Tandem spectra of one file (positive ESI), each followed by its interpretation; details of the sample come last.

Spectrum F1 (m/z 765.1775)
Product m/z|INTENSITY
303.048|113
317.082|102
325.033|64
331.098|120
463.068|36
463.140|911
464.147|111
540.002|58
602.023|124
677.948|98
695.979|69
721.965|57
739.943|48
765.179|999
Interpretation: Ion formula probably C32H38NaO20+. This scan alone may not settle the call. It comes off at 0.8 min.
Ranked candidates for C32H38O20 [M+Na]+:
0.11 Helicianeoide B, CC1OC(Oc2c(-c3ccc(O)c(O)c3)oc3cc(O)cc(O)c3c2=O)C(OC2OC(COC3OCC(O)C(O)C3O)C(O)C(O)C2O)C(O)C1O
0.08 CC1OC(OCC2OC(Oc3c(-c4ccc(O)c(O)c4)oc4cc(O)cc(O)c4c3=O)C(OC3OCC(O)(CO)C3O)C(O)C2O)C(O)C(O)C1O
0.04 quercetin 3-(2G-xylosylrutinoside), CC1OC(OCC2OC(Oc3c(-c4ccc(O)c(O)c4)oc4cc(O)cc(O)c4c3=O)C(OC3OCC(O)C(O)C3O)C(O)C2O)C(O)C(O)C1O
0.03 CC1OC(OCC2OC(Oc3c(-c4ccc(O)c(O)c4)oc4cc(O)cc(O)c4c3=O)C(O)C(OC3OCC(O)C(O)C3O)C2O)C(O)C(O)C1O
0.03 camellianoside, CC1OC(OCC2OC(Oc3c(-c4ccc(O)c(O)c4)oc4cc(O)cc(O)c4c3=O)C(O)C(O)C2O)C(O)C(OC2OCC(O)C(O)C2O)C1O
0.71 something else

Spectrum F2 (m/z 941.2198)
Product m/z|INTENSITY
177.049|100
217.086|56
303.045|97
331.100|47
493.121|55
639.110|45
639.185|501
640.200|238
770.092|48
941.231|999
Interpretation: Tentatively CC1OC(OCC2OC(Oc3c(-c4ccc(O)c(O)c4)oc4cc(O)cc(O)c4c3=O)C(OC3OC(COC(=O)C=Cc4ccc(O)cc4)C(O)C(O)C3O)C(O)C2O)C(O)C(O)C1O or a related isomer (C42H46O23, [M+Na]+). Likely class: Flavonoids. It comes off at 1.9 min.
Ranked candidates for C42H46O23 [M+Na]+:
0.30 COc1cc(C=CC(=O)OCC2(O)COC(OC3C(Oc4c(-c5ccc(O)c(O)c5)oc5cc(O)cc(O)c5c4=O)OC(COC4OC(C)C(O)C(O)C4O)C(O)C3O)C2O)ccc1O
0.05 CC1OC(OCC2OC(Oc3c(-c4ccc(O)c(O)c4)oc4cc(O)cc(O)c4c3=O)C(OC3OC(COC(=O)C=Cc4ccc(O)cc4)C(O)C(O)C3O)C(O)C2O)C(O)C(O)C1O
0.05 Camelliquercetiside B, CC1OC(OCC2OC(Oc3c(-c4ccc(O)c(O)c4)oc4cc(O)cc(O)c4c3=O)C(OC(=O)C=Cc3ccc(O)cc3)C(O)C2O)C(O)C(OC2OC(CO)C(O)C(O)C2O)C1O
0.60 something else

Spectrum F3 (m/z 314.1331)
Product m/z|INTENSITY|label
93.070|43|C7H9+
103.053|118|C8H7+
117.033|266|C8H5O+ (loss of C9H15N3S)
121.064|474|C8H9O+ (loss of C9H11N3S)
145.027|698|
146.031|106|
149.059|223|
177.055|999|
178.058|171|
314.136|41|
Interpretation: Ion formula probably C17H20N3OS+. Another ion of the same compound would help confirm this. It comes off at 2.1 min.

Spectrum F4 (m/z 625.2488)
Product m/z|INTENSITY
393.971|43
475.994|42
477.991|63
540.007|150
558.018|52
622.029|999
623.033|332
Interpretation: Ion formula probably C36H37N2O8+. This scan alone may not settle the call. Some main peaks are unassigned, so the spectrum may be mixed. It comes off at 2.7 min.

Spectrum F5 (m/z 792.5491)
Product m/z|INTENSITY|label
79.053|58|C6H7+
91.035|46|
147.120|58|
161.126|56|
179.143|115|C12H19O+
184.004|49|
184.073|999|C5H15NO4P+
185.076|85|
205.191|72|
241.198|77|
277.212|74|
308.229|92|
309.160|62|
318.262|49|C17H36NO4+
331.259|76|
335.255|155|C21H35O3+
337.275|165|C21H37O3+
338.270|96|C20H36NO3+
613.484|105|
614.486|78|
Interpretation: Likely formula C45H78NO8P ([M+H]+, ion C45H79NO8P+). It comes off at 12.0 min.

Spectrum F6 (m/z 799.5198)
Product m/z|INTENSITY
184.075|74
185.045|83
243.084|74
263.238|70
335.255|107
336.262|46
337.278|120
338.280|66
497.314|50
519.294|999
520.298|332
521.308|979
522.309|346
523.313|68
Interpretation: Ion formula probably C45H77NaO8P+. Another ion of the same compound would help confirm this. It comes off at 13.4 min.

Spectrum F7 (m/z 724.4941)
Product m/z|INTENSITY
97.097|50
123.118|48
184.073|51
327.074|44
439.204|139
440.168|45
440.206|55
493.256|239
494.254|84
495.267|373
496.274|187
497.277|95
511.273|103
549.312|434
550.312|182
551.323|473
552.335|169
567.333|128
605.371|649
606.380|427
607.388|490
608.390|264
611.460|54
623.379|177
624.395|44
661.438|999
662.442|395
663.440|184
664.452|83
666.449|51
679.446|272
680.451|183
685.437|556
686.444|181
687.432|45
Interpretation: Ion formula probably C42H71KNO6+. Another ion of the same compound would help confirm this. Some main peaks are unassigned, so the spectrum may be mixed. It comes off at 13.9 min.

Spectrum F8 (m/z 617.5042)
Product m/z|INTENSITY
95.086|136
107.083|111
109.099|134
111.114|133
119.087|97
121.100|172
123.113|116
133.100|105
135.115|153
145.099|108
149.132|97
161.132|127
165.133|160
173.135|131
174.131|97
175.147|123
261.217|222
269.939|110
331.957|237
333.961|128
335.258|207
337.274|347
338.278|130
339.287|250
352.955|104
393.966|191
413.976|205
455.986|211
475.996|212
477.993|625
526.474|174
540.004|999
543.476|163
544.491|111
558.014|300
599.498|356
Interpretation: Ion formula probably C39H67O5+. What was isolated is the M+2 isotope of that ion. It comes off at 14.1 min.

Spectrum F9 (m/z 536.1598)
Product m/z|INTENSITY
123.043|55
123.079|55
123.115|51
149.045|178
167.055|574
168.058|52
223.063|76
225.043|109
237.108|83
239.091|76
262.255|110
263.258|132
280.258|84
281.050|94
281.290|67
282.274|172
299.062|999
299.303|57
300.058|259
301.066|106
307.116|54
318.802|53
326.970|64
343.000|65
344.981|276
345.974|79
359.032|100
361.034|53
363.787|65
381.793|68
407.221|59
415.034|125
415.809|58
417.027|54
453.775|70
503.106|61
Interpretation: Likely siloxane background ion. This scan alone may not settle the call. It comes off at 14.5 min.

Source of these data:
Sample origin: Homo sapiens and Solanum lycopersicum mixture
Instrument: maXis
Sample metadata: material: mixture of human serum (NIST SRM 1950), human fecal extracts and tomato seedling extract; serum percent: 50; extract: 70/30 methanol/water, SPE Oasis HLB
Data set: Gradient benchmark dataset for ordination methods (q-TOF data only)
